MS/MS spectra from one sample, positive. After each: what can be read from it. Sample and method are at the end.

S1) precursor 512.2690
58.919 (5); 132.118 (6); 275.870 (7); 396.958 (7); 407.410 (5); 411.224 (12); 424.221 (8); 437.425 (6); 468.243 (44) "C19H35N5NaO7+ (loss of C2H4O)"; 512.270 (100) "C21H39N5NaO8+ (precursor)"
What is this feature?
Likely formula C21H39N5O8 ([M+Na]+, ion C21H39N5NaO8+). This ion alone may not settle the call. It comes off at 130 s.

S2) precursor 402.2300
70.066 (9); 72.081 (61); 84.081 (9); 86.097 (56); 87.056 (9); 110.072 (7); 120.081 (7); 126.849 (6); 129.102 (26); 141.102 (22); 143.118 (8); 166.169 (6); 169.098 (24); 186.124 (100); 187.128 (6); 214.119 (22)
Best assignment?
By mass alone: 169.098 C8H13N2O2+, 143.118 C7H15N2O+, 141.102 C7H13N2O+, 120.081 C8H10N+, 87.056 C3H7N2O+, 86.097 C5H12N+, 84.081 C5H10N+, 72.081 C4H10N+, 70.066 C4H8N+. It comes off at 144 s.

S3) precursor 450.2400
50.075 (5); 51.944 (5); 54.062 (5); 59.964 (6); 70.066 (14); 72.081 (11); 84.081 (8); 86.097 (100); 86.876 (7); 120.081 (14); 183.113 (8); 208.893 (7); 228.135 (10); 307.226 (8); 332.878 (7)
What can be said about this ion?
By mass alone: 120.081 C8H10N+, 86.097 C5H12N+, 84.081 C5H10N+, 72.081 C4H10N+, 70.066 C4H8N+. It comes off at 154 s.

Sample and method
Sample origin: Rattus norvegicus
MS platform: Q Exactive
Preparation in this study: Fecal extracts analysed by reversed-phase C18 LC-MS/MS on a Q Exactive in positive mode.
Setting: normal light-dark cycle
Material: feces
Treatment: prebiotic diet
Project: ONR Primary - Rat - fecal
MassIVE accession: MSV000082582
